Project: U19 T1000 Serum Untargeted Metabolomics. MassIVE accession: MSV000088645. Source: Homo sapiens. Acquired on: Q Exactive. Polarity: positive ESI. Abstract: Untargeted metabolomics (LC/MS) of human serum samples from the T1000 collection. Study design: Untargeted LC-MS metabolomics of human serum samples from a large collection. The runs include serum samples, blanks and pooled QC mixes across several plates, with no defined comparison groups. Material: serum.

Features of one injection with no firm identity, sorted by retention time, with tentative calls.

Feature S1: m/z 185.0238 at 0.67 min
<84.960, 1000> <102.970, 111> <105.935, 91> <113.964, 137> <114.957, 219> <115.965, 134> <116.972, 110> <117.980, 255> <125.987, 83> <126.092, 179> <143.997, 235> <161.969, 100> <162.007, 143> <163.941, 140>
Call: Reads as inorganic or metal-containing ion.

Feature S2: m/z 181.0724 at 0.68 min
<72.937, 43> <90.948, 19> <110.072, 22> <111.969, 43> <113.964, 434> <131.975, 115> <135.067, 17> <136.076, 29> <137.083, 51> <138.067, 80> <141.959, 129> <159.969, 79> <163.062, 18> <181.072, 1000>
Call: Ion formula C7H9N4O2+; adduct and structure open.

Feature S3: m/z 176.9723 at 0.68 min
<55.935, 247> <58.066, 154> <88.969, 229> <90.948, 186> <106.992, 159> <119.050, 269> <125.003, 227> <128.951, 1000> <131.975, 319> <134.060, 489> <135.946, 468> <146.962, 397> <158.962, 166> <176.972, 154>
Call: Reads as inorganic or metal-containing ion.

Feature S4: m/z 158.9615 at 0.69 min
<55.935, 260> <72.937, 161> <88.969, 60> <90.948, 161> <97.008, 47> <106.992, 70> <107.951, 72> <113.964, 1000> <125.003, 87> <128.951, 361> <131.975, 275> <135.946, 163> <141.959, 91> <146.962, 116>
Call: Reads as inorganic or metal-containing ion.

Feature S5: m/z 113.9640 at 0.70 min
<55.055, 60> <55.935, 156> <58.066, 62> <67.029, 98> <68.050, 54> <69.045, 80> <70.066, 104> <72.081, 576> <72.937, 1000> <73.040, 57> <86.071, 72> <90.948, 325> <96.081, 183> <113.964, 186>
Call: Likely iron adduct ion: FeC2H4NO+. This scan alone may not settle the call.

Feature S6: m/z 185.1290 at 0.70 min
<84.960, 257> <98.060, 58>[C5H8NO+ (loss of C4H9NO)] <100.076, 55>[C5H10NO+ (loss of C4H7NO)] <102.970, 31> <114.957, 42> <116.972, 38> <117.980, 63> <125.108, 270>[C7H13N2+ (loss of C2H4O2)] <126.092, 1000>[C7H12NO+ (loss of C2H5NO)] <127.095, 73> <143.118, 150>[C7H15N2O+ (loss of C2H2O)] <143.997, 56> <163.940, 37> <185.129, 217>[C9H17N2O2+ precursor]
Call: [M+H]+ of C9H16N2O2; best candidate, uncertain: N-[3-(2-oxopyrrolidin-1-yl)propyl]acetamide, CC(=O)NCCCN1CCCC1=O.
Ranked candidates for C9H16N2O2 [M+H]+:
N-[3-(2-oxopyrrolidin-1-yl)propyl]acetamide, CC(=O)NCCCN1CCCC1=O 51%
other 49%

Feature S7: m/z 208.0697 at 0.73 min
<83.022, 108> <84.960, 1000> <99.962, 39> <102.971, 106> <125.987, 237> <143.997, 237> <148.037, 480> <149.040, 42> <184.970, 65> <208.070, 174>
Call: Best ion formula, uncertain: C7H11N3NaO3+. This ion alone may not settle the call. Much of the strong signal is not assigned to this ion.

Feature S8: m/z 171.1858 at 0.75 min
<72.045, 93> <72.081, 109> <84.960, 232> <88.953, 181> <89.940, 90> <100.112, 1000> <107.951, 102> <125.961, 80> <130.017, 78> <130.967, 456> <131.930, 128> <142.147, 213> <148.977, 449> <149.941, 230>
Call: Best ion formula, uncertain: C10H23N2+. Much of the strong signal is not assigned to this ion.

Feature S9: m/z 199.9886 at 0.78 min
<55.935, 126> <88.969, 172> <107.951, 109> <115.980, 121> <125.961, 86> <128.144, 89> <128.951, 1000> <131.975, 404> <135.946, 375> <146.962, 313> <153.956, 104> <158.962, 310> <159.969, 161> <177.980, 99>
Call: Reads as inorganic or metal-containing ion.

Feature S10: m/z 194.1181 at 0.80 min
<58.066, 188>[C3H8N+] <89.060, 66> <120.045, 104>[C7H6NO+ (loss of C4H10O)] <121.029, 80>[C7H5O2+ (loss of C4H11N)] <130.017, 54> <131.951, 45> <133.086, 41> <135.044, 458>[C8H7O2+ (loss of C3H9N)] <136.048, 45> <138.067, 26> <141.971, 46> <149.962, 80> <172.978, 71> <194.118, 1000>[C11H16NO2+ precursor]
Call: Best ion formula, uncertain: C11H16NO2+.
Ranked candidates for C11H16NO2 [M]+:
(3-carboxyphenyl)methyl-trimethylazanium, C[N+](C)(C)Cc1cccc(C(=O)O)c1 39%
(4-carboxyphenyl)methyl-trimethylazanium, C[N+](C)(C)Cc1ccc(C(=O)O)cc1 5%
other 56%

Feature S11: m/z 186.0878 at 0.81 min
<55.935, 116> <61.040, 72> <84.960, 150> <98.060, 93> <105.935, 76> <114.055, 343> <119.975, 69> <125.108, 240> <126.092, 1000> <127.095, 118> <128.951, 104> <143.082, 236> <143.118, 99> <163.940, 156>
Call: C7H12N3O3+; most likely C7H11N3O3 as [M+H]+. No structure assigned.

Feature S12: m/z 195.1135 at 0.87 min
<58.066, 79>[C3H8N+] <70.065, 374>[C4H8N+] <83.930, 31> <89.060, 45> <98.060, 114>[C5H8NO+ (loss of C5H7NO)] <121.029, 68>[C7H5O2+ (loss of C3H10N2)] <125.965, 30> <126.972, 31> <131.951, 47> <135.044, 195>[C8H7O2+ (loss of C2H8N2)] <136.048, 36> <149.962, 84> <172.978, 71> <195.113, 1000>[C10H15N2O2+ precursor]
Call: Tentatively O=C1C2CCCN2C(=O)C2CCCN12 or a related isomer (C10H14N2O2, [M+H]+).
Ranked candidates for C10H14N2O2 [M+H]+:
O=C1C2CCCN2C(=O)C2CCCN12 59%
C=CCC1NC(=O)C2CCCN2C1=O 3%
other 38%

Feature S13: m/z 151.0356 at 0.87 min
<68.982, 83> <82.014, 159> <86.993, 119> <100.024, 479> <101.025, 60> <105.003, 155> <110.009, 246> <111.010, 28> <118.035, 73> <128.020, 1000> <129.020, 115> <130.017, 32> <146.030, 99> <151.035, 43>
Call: Likely magnesium adduct ion: MgC5H7N2O2+.

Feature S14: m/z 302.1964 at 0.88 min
<62.060, 83>[C2H8NO+] <84.081, 46>[C5H10N+] <90.977, 52> <100.956, 50> <102.092, 1000>[C5H12NO+] <103.095, 77> <123.117, 237>[C9H15+] <201.068, 53> <238.841, 56> <302.197, 540>[C15H28NO5+ precursor]
Call: [M+H]+ of C15H27NO5; best candidate, uncertain: CC1(C)CC(OC(=O)CCC(=O)O)CC(C)(C)N1CCO.
Ranked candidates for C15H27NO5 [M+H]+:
CC1(C)CC(OC(=O)CCC(=O)O)CC(C)(C)N1CCO 63%
CC1(C)CC(O)CC(C)(C)N1CCOC(=O)CCC(=O)O 5%
CCON1C(C)(C)CC(OC(=O)CCC(=O)O)CC1(C)C 4%
CC(O)N1C(C)(C)CC(OC(=O)CCC(=O)O)CC1(C)C 3%
other 25%

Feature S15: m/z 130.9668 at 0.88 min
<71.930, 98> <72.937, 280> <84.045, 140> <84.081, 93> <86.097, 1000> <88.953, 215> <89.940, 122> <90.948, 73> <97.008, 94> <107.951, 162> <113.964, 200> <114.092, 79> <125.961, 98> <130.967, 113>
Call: Likely iron adduct ion: FeC2H5NO2+.

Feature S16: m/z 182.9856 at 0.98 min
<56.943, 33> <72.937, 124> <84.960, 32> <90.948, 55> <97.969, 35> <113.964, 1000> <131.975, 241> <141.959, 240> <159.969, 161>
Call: Reads as inorganic or metal-containing ion.

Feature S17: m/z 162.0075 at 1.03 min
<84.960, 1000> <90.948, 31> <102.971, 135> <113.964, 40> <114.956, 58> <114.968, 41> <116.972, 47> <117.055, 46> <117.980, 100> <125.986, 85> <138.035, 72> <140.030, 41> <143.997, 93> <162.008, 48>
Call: Reads as inorganic or metal-containing ion.

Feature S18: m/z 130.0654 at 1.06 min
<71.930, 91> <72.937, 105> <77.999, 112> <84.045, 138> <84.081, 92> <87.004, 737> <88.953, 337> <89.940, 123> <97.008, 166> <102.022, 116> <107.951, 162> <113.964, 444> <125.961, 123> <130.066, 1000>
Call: Best ion formula, uncertain: C9H8N+. May be an in-source fragment. Much of the strong signal is not assigned to this ion.

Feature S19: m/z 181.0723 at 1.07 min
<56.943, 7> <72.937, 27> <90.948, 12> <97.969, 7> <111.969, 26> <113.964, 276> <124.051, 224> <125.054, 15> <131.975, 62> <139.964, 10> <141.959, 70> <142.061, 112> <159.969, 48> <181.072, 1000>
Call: Ion formula C7H9N4O2+; adduct and structure open.

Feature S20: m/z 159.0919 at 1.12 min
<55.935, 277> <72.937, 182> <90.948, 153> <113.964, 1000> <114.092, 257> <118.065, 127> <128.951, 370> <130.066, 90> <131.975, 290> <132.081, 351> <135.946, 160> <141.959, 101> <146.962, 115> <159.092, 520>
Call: Best ion formula, uncertain: C10H11N2+. Much of the strong signal is not assigned to this ion.

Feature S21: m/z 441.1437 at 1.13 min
<85.029, 139>[C4H5O2+] <92.049, 144>[C6H6N+] <94.065, 354>[C6H8N+] <106.065, 89>[C7H8N+] <108.045, 570>[C6H6NO+] <118.065, 111>[C8H8N+] <124.040, 174>[C6H6NO2+] <124.087, 650>[C6H10N3+ from *Nc1nc(C)cc(C)n1] <156.012, 123>[C6H6NO2S+] <160.076, 81>[C10H10NO+] <204.044, 1000> <254.102, 151>[C12H16NO5+ from *c1ccc(NC2OC(CO)C(O)C(O)C2O)cc1] <321.102, 84> <441.145, 626>[C18H25N4O7S+ precursor]
Call: Likely Cc1cc(C)nc(NS(=O)(=O)c2ccc(NC3OC(CO)C(O)C(O)C3O)cc2)n1 (C18H24N4O7S, [M+H]+). Class: Benzene and substituted derivatives.
Ranked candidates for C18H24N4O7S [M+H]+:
Cc1cc(C)nc(NS(=O)(=O)c2ccc(NC3OC(CO)C(O)C(O)C3O)cc2)n1 72%
other 28%

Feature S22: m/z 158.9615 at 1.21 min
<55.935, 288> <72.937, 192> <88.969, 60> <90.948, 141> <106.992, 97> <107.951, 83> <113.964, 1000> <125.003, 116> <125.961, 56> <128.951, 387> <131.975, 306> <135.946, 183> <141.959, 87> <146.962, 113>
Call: Reads as inorganic or metal-containing ion.

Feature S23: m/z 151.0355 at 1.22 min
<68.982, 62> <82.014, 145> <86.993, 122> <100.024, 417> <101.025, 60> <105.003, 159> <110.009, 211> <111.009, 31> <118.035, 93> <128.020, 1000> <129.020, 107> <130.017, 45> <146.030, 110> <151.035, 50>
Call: Likely magnesium adduct ion: MgC5H7N2O2+.

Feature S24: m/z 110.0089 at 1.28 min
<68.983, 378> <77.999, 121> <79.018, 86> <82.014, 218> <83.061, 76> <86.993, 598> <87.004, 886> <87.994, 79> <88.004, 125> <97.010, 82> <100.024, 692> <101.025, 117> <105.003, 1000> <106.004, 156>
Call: Likely magnesium adduct ion: MgC3H4NO2+.

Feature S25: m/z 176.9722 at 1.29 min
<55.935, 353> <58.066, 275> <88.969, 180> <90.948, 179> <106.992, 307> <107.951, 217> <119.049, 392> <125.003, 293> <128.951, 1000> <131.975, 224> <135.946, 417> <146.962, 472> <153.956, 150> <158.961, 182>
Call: Reads as inorganic or metal-containing ion.

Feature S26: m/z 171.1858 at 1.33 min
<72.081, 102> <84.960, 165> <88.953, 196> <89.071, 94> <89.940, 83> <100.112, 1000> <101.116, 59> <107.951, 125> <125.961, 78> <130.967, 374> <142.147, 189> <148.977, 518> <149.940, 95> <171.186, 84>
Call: Best ion formula, uncertain: C10H23N2+. Much of the strong signal is not assigned to this ion.

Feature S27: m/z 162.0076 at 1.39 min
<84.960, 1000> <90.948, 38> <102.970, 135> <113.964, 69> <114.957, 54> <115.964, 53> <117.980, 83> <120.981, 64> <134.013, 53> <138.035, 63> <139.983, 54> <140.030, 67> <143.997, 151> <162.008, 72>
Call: Reads as inorganic or metal-containing ion.

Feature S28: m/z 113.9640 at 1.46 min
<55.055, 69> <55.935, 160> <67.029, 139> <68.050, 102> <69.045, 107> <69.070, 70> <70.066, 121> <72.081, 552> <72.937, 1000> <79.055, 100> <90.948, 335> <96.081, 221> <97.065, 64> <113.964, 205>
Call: Likely iron adduct ion: FeC2H4NO+. This scan alone may not settle the call.

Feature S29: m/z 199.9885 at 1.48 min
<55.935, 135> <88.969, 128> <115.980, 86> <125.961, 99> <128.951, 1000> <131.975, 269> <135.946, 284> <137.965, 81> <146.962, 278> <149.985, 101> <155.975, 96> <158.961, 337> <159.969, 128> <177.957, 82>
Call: Reads as inorganic or metal-containing ion.
